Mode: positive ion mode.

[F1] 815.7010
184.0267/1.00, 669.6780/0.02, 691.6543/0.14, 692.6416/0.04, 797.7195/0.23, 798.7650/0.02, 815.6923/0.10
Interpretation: The ion is C47H96N2O6P+. This scan alone may not settle the call. Retention time: 1436 s.

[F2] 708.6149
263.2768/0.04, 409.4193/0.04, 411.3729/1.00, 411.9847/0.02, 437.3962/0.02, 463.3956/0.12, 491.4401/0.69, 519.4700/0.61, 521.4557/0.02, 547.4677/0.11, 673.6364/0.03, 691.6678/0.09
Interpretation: The ion is C43H82NO6+. This scan alone may not settle the call. Some main peaks are unassigned, so the spectrum may be mixed. Retention time: 1477 s.

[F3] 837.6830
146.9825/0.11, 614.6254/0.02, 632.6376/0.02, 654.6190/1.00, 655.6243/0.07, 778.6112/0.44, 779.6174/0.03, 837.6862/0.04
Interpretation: Assigned ions: 778.6112 C44H86NNaO6P+, 146.9825 C2H5NaO4P+. Probably SM 42:1;O2, C47H95N2O6P, as [M+Na]+. Estimated probability 0.83. Retention time: 1460 s.

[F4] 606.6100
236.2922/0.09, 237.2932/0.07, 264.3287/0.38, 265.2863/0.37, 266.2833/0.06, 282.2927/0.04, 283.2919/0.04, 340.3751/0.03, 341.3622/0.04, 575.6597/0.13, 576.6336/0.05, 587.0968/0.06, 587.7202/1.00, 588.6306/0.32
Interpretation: Best ion formula, uncertain: C40H78NO2+. The selected precursor is its M+2 isotope peak. Retention time: 1471 s.

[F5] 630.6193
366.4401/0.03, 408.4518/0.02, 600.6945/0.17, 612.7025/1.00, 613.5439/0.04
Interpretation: The ion is C42H80NO2+. This scan alone may not settle the call. Some main peaks are unassigned, so the spectrum may be mixed. Retention time: 1464 s.

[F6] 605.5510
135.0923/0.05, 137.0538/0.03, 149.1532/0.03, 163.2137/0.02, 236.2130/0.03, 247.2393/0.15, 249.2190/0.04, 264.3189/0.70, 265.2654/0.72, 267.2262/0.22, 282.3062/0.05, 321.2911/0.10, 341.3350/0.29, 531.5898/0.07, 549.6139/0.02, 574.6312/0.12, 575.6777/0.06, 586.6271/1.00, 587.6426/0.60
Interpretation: The ion is C39H73O4+. This scan alone may not settle the call. Retention time: 1458 s.

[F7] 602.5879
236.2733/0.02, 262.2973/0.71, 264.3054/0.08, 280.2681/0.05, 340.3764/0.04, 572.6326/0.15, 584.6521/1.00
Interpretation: The ion is C40H76NO2+. This scan alone may not settle the call. Some main peaks are unassigned, so the spectrum may be mixed. Retention time: 1420 s.

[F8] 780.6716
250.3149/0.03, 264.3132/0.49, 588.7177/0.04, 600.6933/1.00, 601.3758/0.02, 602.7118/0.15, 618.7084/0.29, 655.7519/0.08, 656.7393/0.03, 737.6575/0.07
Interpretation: The ion is C47H90NO7+. This scan alone may not settle the call. Some main peaks are unassigned, so the spectrum may be mixed. Retention time: 1439 s.

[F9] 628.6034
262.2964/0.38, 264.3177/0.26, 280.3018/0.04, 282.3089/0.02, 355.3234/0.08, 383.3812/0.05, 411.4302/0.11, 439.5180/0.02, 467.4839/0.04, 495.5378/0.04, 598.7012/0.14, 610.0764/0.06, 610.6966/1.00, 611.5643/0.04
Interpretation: The ion is C42H78NO2+. This scan alone may not settle the call. Some main peaks are unassigned, so the spectrum may be mixed. Retention time: 1418 s.

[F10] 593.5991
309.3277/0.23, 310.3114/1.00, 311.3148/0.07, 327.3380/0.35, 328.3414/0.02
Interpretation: Fragment formulas: 327.3380 C20H43N2O+, 310.3114 C20H40NO+, 309.3277 C20H41N2+. [M+H]+ of C38H76N2O2; probably CCCCCCCCCCCCCCCCCC(=O)NCCNC(=O)CCCCCCCCCCCCCCCCC or a near isomer. Estimated probability 0.75. Retention time: 1433 s.
Possible structures for C38H76N2O2 [M+H]+ (probability): CCCCCCCCCCCCCCCCCC(=O)NCCNC(=O)CCCCCCCCCCCCCCCCC (0.75); not listed (0.25)

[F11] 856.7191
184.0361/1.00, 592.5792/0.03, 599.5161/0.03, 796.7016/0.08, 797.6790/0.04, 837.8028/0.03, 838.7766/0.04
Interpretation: Best ion formula, uncertain: C50H99NO7P+. This scan alone may not settle the call. Retention time: 1481 s.

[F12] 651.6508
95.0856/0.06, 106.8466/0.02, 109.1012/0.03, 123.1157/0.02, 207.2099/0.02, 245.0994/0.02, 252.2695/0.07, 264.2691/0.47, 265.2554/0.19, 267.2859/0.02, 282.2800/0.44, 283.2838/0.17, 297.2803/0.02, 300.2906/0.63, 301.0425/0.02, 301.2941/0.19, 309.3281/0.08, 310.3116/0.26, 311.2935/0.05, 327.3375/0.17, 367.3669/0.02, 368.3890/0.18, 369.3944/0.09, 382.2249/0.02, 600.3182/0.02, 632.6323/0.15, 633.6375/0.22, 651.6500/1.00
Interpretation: Likely inorganic or metal-containing ion. This scan alone may not settle the call. Estimated probability 0.78. Retention time: 1437 s.

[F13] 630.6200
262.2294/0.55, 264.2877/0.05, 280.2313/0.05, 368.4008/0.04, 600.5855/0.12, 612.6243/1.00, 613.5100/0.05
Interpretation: Best ion formula, uncertain: C42H80NO2+. This scan alone may not settle the call. Some main peaks are unassigned, so the spectrum may be mixed. Retention time: 1484 s.

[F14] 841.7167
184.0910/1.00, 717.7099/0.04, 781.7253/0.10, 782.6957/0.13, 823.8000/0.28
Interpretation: Best ion formula, uncertain: C49H98N2O6P+. This scan alone may not settle the call. Some main peaks are unassigned, so the spectrum may be mixed. Retention time: 1445 s.

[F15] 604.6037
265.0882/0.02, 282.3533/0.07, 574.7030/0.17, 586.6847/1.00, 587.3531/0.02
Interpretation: Best ion formula, uncertain: C40H78NO2+. Another ion of the same compound would help confirm this. Some main peaks are unassigned, so the spectrum may be mixed. Retention time: 1467 s.

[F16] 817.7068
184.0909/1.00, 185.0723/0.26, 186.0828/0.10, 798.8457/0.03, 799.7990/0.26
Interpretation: Best ion formula, uncertain: C47H96N2O6P+. The selected precursor is its M+2 isotope peak. Retention time: 1457 s.

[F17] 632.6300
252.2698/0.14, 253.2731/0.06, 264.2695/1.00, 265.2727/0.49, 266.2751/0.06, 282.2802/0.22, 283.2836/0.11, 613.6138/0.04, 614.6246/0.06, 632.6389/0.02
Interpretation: Likely inorganic or metal-containing ion. This scan alone may not settle the call. Estimated probability 0.75. Retention time: 1466 s.

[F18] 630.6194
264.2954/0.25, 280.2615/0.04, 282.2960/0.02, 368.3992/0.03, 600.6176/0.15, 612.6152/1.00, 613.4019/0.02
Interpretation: Best ion formula, uncertain: C42H80NO2+. This scan alone may not settle the call. Retention time: 1473 s.

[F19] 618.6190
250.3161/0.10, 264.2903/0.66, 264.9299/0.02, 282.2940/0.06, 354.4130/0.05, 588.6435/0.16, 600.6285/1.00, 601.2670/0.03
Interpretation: The ion is C41H80NO2+. This scan alone may not settle the call. Some main peaks are unassigned, so the spectrum may be mixed. Retention time: 1495 s.

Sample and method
Source: Homo sapiens
Acquired on: LTQ Velos ETD
This injection: material: blood plasma; method: LC-MS/MS lipidomics positive mode; clinical group: reference population, no known metabolic disease
Study: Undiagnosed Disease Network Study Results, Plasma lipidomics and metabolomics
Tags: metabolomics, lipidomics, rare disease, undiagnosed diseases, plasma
